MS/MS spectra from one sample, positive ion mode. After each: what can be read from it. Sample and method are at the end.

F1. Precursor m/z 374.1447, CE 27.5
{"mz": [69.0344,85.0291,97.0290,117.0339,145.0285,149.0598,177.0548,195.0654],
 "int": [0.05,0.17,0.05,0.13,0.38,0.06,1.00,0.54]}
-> [M+NH4]+ of C16H20O9; a weak lead is COc1cc(C=CC(=O)O)ccc1OC1OC(CO)C(O)C(O)C1O or something close to it. (p = 0.61).
Peaks:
  69.0344: C4H5O+
  85.0291: C4H5O2+
  97.0290: C5H5O2+
  117.0339: C8H5O+
  145.0285: C9H5O2+
  149.0598: C9H9O2+
  177.0548: C10H9O3+
  195.0654: C10H11O4+
Structure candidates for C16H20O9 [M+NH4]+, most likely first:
  COc1cc(C=CC(=O)O)ccc1OC1OC(CO)C(O)C(O)C1O: 0.61
  Feruloyl Hexoside, COc1cc(C=CC(=O)OC2OC(CO)C(O)C(O)C2O)ccc1O: 0.12
  other: 0.27

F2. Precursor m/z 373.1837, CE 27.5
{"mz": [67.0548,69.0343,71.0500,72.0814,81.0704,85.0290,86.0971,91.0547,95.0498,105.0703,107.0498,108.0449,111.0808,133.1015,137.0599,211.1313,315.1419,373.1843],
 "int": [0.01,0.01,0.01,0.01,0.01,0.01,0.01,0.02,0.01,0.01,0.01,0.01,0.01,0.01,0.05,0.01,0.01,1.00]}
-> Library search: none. No formula scored well. Precursor loses C6H10O5 to 211.1313. Low-mass fragments fit 133.1015 C10H13+, 111.0808 C7H11O+, 108.0449 C6H6NO+, 107.0498 C7H7O+, 105.0703 C8H9+, 95.0498 C6H7O+, 91.0547 C7H7+, 86.0971 C5H12N+, 85.0290 C4H5O2+, 81.0704 C6H9+, 72.0814 C4H10N+, 71.0500 C4H7O+, 69.0343 C4H5O+, 67.0548 C5H7+.

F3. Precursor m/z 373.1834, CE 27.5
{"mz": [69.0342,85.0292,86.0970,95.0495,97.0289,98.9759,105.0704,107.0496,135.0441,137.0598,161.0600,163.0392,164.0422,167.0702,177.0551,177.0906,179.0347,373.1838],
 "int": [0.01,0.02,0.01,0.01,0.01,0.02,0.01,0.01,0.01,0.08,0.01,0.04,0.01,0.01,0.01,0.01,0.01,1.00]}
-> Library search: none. No formula scored well. Low-mass fragments fit 107.0496 C7H7O+, 105.0704 C8H9+, 97.0289 C5H5O2+, 95.0495 C6H7O+, 86.0970 C5H12N+, 85.0292 C4H5O2+, 69.0342 C4H5O+.

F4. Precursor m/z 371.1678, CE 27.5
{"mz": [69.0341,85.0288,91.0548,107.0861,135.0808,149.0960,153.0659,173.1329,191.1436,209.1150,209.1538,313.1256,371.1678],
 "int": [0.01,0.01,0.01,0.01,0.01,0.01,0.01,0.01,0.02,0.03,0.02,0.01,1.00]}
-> Tentative composition C16H28NaO8+. (p = 0.80).
Peaks:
  69.0341: C4H5O+
  85.0288: C4H5O2+
  91.0548: C7H7+
  107.0861: C8H11+
  135.0808: C9H11O+
  149.0960: C10H13O+
  173.1329: C13H17+
  191.1436: C13H19O+
  209.1150: C10H18NaO3+
  209.1538: C13H21O2+
  313.1256: C13H22NaO7+
  371.1678: C16H28NaO8+ precursor

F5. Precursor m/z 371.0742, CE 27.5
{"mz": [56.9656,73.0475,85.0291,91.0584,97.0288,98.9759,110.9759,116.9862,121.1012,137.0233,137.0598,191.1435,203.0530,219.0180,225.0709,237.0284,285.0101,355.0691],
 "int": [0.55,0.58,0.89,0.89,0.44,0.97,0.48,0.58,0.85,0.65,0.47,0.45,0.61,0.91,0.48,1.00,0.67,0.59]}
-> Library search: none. No formula scored well. Low-mass fragments fit 121.1012 C9H13+, 97.0288 C5H5O2+, 85.0291 C4H5O2+.

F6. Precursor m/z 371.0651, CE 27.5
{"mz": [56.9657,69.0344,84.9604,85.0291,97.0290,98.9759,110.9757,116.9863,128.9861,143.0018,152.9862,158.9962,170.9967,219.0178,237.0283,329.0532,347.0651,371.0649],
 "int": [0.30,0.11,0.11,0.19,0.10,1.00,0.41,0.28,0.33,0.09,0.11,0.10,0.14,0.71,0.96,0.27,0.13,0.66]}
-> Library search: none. No formula scored well. Low-mass fragments fit 97.0290 C5H5O2+, 85.0291 C4H5O2+, 69.0344 C4H5O+.

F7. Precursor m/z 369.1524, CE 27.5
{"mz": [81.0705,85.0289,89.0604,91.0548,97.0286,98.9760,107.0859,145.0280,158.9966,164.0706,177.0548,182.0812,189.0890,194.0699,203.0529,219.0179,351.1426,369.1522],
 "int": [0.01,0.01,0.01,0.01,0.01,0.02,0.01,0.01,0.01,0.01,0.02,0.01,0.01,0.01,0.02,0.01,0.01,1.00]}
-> Tentative composition C16H26NaO8+. (p = 0.90).
Peaks:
  81.0705: C6H9+
  85.0289: C4H5O2+
  89.0604: C4H9O2+
  91.0548: C7H7+
  97.0286: C5H5O2+
  107.0859: C8H11+
  145.0280: C9H5O2+
  177.0548: C10H9O3+
  189.0890: C10H14NaO2+
  203.0529: C6H12NaO6+
  351.1426: C16H24NaO7+
  369.1522: C16H26NaO8+ precursor

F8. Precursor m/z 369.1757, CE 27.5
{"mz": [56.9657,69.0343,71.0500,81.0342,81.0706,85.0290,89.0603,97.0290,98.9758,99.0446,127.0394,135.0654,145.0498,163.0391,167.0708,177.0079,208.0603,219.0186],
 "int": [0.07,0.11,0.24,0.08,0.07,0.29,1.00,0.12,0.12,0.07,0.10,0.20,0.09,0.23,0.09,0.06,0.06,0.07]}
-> Tentative composition C15H29O10+. (p = 0.61).
Peaks:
  69.0343: C4H5O+
  71.0500: C4H7O+
  81.0342: C5H5O+
  81.0706: C6H9+
  85.0290: C4H5O2+
  89.0603: C4H9O2+
  97.0290: C5H5O2+
  99.0446: C5H7O2+
  127.0394: C6H7O3+
  135.0654: C5H11O4+
  145.0498: C6H9O4+
  163.0391: C9H7O3+
  167.0708: C9H11O3+

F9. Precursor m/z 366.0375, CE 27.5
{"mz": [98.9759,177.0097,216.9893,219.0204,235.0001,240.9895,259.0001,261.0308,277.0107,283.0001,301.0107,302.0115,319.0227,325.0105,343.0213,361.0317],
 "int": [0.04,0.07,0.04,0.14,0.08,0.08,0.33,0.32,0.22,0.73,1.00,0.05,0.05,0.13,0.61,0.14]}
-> Likely metal adduct ion. (p = 0.53).

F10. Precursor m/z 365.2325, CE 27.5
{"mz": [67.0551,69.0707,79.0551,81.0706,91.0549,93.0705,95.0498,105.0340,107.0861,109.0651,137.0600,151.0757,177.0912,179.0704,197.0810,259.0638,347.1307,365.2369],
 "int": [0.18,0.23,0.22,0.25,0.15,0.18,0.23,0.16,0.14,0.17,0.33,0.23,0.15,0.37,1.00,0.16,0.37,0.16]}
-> Tentative composition C21H33O5+. (p = 0.67).
Peaks:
  67.0551: C5H7+
  69.0707: C5H9+
  79.0551: C6H7+
  81.0706: C6H9+
  91.0549: C7H7+
  93.0705: C7H9+
  95.0498: C6H7O+
  105.0340: C7H5O+
  107.0861: C8H11+
  109.0651: C7H9O+
  137.0600: C8H9O2+
  151.0757: C9H11O2+
  177.0912: C11H13O2+
  179.0704: C10H11O3+
  197.0810: C10H13O4+
  365.2369: C21H33O5+ precursor
Structure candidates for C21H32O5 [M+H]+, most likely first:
  CC(C)=CCCC(C)=CC1CC(C)(O)C(CC2=C(O)CCC(O)C2=O)O1: 0.16
  other: 0.84

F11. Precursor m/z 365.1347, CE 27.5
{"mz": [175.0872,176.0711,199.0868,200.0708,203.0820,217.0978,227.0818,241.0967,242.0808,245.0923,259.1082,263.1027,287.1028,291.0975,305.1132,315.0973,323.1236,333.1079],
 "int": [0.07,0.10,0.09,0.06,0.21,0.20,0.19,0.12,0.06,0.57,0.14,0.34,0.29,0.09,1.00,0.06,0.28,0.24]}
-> C17H21N2O7+; most likely C17H20N2O7 as [M+H]+. No structure assigned. (p = 0.86).
Peaks:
  175.0872: C10H11N2O+
  176.0711: C10H10NO2+
  199.0868: C12H11N2O+
  200.0708: C12H10NO2+
  203.0820: C11H11N2O2+
  217.0978: C12H13N2O2+
  227.0818: C13H11N2O2+
  241.0967: C14H13N2O2+
  242.0808: C14H12NO3+
  245.0923: C13H13N2O3+
  259.1082: C14H15N2O3+
  263.1027: C13H15N2O4+
  287.1028: C15H15N2O4+
  291.0975: C14H15N2O5+
  305.1132: C15H17N2O5+
  315.0973: C16H15N2O5+
  323.1236: C15H19N2O6+
  333.1079: C16H17N2O6+

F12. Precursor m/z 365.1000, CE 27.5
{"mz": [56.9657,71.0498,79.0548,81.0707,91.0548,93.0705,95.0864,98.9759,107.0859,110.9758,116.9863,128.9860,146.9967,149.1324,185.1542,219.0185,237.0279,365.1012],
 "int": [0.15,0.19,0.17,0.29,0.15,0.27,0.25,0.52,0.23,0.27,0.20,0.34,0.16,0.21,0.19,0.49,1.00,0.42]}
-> Tentative composition C19H18NaO6+.

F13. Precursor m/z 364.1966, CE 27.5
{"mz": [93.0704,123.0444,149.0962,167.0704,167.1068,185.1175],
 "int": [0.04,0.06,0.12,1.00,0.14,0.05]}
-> C16H30NO8+; most likely C16H26O8 as [M+NH4]+. No structure assigned. (p = 0.77).
Peaks:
  93.0704: C7H9+
  123.0444: C7H7O2+
  149.0962: C10H13O+
  167.0704: C9H11O3+
  167.1068: C10H15O2+
  185.1175: C10H17O3+

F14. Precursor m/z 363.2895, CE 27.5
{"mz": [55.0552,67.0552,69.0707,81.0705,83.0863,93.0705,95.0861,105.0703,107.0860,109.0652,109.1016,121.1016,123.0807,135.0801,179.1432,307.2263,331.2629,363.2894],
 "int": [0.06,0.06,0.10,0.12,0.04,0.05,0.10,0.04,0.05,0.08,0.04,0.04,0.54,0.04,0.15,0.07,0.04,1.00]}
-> [M+H]+ of C23H38O3; a weak lead is methyl 11-(3,4-dimethyl-5-pentylfuran-2-yl)undec-10-enoate, CCCCCc1oc(C=CCCCCCCCCC(=O)OC)c(C)c1C or something close to it. Likely class: Fatty Acyls. (p = 0.55).
Peaks:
  55.0552: C4H7+
  67.0552: C5H7+
  69.0707: C5H9+
  81.0705: C6H9+
  83.0863: C6H11+
  93.0705: C7H9+
  95.0861: C7H11+
  105.0703: C8H9+
  107.0860: C8H11+
  109.0652: C7H9O+
  109.1016: C8H13+
  121.1016: C9H13+
  123.0807: C8H11O+
  135.0801: C9H11O+
  179.1432: C12H19O+
  307.2263: C19H31O3+
  331.2629: C22H35O2+
  363.2894: C23H39O3+ precursor
Structure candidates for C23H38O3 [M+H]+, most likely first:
  methyl 11-(3,4-dimethyl-5-pentylfuran-2-yl)undec-10-enoate, CCCCCc1oc(C=CCCCCCCCCC(=O)OC)c(C)c1C: 0.55
  other: 0.45

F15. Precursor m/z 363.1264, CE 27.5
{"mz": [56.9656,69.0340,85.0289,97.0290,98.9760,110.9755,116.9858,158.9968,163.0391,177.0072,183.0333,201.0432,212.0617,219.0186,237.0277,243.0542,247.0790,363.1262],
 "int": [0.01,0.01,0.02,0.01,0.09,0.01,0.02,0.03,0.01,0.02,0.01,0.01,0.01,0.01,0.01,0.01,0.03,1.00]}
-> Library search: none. No formula scored well. Low-mass fragments fit 97.0290 C5H5O2+, 85.0289 C4H5O2+, 69.0340 C4H5O+.

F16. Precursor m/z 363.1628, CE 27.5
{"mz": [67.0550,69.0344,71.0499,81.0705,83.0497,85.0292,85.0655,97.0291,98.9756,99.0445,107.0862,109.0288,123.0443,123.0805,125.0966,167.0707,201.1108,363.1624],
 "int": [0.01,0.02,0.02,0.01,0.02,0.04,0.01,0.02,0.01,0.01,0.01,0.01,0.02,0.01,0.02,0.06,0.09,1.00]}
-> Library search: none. No formula scored well. Precursor loses C6H10O5 to 201.1108. Low-mass fragments fit 125.0966 C8H13O+, 123.0805 C8H11O+, 123.0443 C7H7O2+, 109.0288 C6H5O2+, 107.0862 C8H11+, 99.0445 C5H7O2+, 97.0291 C5H5O2+, 85.0655 C5H9O+, 85.0292 C4H5O2+, 83.0497 C5H7O+, 81.0705 C6H9+, 71.0499 C4H7O+, 69.0344 C4H5O+, 67.0550 C5H7+.

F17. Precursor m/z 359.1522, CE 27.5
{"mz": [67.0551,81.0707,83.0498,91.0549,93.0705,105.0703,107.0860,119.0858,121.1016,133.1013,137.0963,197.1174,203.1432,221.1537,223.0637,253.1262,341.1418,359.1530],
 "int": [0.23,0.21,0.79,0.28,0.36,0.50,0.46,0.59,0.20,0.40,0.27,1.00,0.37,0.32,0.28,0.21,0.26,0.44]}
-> Tentative composition C17H27O6S+. (p = 0.63).
Peaks:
  67.0551: C5H7+
  81.0707: C6H9+
  83.0498: C5H7O+
  91.0549: C7H7+
  93.0705: C7H9+
  105.0703: C8H9+
  107.0860: C8H11+
  119.0858: C9H11+
  121.1016: C9H13+
  133.1013: C10H13+
  137.0963: C9H13O+
  197.1174: C11H17O3+
  203.1432: C14H19O+
  221.1537: C14H21O2+
  223.0637: C8H15O5S+
  253.1262: C14H21O2S+
  341.1418: C17H25O5S+
  359.1530: C17H27O6S+ precursor

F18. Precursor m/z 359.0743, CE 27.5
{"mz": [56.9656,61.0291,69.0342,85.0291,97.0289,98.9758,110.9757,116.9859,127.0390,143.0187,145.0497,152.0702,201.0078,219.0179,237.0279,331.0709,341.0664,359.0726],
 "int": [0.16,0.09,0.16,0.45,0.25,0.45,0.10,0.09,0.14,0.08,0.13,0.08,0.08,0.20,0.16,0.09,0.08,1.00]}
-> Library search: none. No formula scored well. Low-mass fragments fit 97.0289 C5H5O2+, 85.0291 C4H5O2+, 69.0342 C4H5O+, 61.0291 C2H5O2+.

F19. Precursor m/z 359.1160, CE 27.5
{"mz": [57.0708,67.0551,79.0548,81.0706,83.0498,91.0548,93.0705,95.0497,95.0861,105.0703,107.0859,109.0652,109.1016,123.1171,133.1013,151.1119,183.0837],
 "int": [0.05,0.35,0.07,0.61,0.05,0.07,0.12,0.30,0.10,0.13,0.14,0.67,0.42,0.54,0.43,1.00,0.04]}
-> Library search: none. Tentative formulas, best first: C16H23O7S+ 0.77. If right, neutral C16H22O7S, [M+H]+. Assuming C16H23O7S+: assigned ions: 183.0837 C10H15OS+, 151.1119 C10H15O+, 133.1013 C10H13+, 123.1171 C9H15+, 109.1016 C8H13+, 109.0652 C7H9O+, 107.0859 C8H11+, 105.0703 C8H9+, 95.0861 C7H11+, 95.0497 C6H7O+, 93.0705 C7H9+, 91.0548 C7H7+, 83.0498 C5H7O+, 81.0706 C6H9+, 79.0548 C6H7+, 67.0551 C5H7+, 57.0708 C4H9+.

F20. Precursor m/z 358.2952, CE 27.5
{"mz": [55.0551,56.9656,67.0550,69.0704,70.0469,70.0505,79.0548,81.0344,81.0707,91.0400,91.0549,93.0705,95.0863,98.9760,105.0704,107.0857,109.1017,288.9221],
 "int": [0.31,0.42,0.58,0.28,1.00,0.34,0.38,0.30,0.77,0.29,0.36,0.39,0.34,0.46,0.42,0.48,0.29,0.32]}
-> Tentative composition C20H40NO4+. (p = 0.79).
Peaks:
  55.0551: C4H7+
  67.0550: C5H7+
  69.0704: C5H9+
  79.0548: C6H7+
  81.0344: C5H5O+
  81.0707: C6H9+
  91.0400: C3H7O3+
  91.0549: C7H7+
  93.0705: C7H9+
  95.0863: C7H11+
  105.0704: C8H9+
  107.0857: C8H11+
  109.1017: C8H13+

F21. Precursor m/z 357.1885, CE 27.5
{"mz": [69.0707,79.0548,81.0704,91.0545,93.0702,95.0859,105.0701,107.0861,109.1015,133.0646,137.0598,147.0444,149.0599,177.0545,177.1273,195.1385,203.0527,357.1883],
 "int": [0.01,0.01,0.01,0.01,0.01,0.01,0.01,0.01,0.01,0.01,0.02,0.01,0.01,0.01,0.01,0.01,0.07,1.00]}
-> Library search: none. Tentative formulas, best first: C22H29O2S+ 0.33; C16H30NaO7+ 0.14. Low-mass fragments fit 109.1015 C8H13+, 107.0861 C8H11+, 105.0701 C8H9+, 95.0859 C7H11+, 93.0702 C7H9+, 91.0545 C7H7+, 81.0704 C6H9+, 79.0548 C6H7+, 69.0707 C5H9+.

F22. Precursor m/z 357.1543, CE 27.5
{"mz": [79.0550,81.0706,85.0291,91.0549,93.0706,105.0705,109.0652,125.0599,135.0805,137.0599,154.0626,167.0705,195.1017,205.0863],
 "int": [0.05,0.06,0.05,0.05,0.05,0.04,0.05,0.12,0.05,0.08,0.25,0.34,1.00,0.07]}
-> C17H25O8+; most likely C17H24O8 as [M+H]+. No structure assigned. (p = 0.83).
Peaks:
  79.0550: C6H7+
  81.0706: C6H9+
  85.0291: C4H5O2+
  91.0549: C7H7+
  93.0706: C7H9+
  105.0705: C8H9+
  109.0652: C7H9O+
  125.0599: C7H9O2+
  135.0805: C9H11O+
  137.0599: C8H9O2+
  154.0626: C8H10O3+•
  167.0705: C9H11O3+
  195.1017: C11H15O3+
  205.0863: C12H13O3+

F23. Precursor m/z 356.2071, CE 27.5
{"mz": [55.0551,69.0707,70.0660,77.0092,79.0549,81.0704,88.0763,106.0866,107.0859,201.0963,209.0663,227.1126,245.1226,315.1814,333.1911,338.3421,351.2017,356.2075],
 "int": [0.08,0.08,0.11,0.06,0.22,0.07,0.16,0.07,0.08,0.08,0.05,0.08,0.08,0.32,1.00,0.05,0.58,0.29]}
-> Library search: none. No formula scored well. Low-mass fragments fit 107.0859 C8H11+, 106.0866 C4H12NO2+, 88.0763 C4H10NO+, 81.0704 C6H9+, 79.0549 C6H7+, 70.0660 C4H8N+, 69.0707 C5H9+, 55.0551 C4H7+.

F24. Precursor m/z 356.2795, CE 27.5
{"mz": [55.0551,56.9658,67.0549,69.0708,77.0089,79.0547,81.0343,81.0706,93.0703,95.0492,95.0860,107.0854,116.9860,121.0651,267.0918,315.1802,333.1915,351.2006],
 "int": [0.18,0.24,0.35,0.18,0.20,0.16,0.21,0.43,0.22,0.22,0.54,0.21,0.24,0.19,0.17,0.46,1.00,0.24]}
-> Composition C20H38NO4+; not identified further. (p = 0.91).
Peaks:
  55.0551: C4H7+
  67.0549: C5H7+
  69.0708: C5H9+
  79.0547: C6H7+
  81.0343: C5H5O+
  81.0706: C6H9+
  93.0703: C7H9+
  95.0492: C6H7O+
  95.0860: C7H11+
  107.0854: C8H11+
  121.0651: C8H9O+

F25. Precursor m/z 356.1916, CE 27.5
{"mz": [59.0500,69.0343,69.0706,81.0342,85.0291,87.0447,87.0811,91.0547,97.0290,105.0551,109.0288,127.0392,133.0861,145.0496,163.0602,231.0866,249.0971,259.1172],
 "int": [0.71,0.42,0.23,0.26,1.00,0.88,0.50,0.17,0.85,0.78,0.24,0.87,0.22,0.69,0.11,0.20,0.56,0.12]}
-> Tentative composition C14H30NO9+. (p = 0.57).
Peaks:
  59.0500: C3H7O+
  69.0343: C4H5O+
  69.0706: C5H9+
  81.0342: C5H5O+
  85.0291: C4H5O2+
  87.0447: C4H7O2+
  87.0811: C5H11O+
  91.0547: C7H7+
  97.0290: C5H5O2+
  105.0551: C4H9O3+
  109.0288: C6H5O2+
  127.0392: C6H7O3+
  133.0861: C6H13O3+
  145.0496: C6H9O4+
  163.0602: C6H11O5+
  259.1172: C12H19O6+
Structure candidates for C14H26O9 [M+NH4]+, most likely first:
  CC1OC(CO)C(O)C(OC2OC(CO)C(O)C(O)C2O)C1C: 0.21
  CC1OC(COC2OC(CO)C(O)C(O)C2O)C(O)C(O)C1C: 0.10
  other: 0.69

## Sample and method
Source given for the study: Salix chienii
MS platform: Q Exactive
Study: Reference metabolome of Salix chienii, several tissues, redundant spectra removed
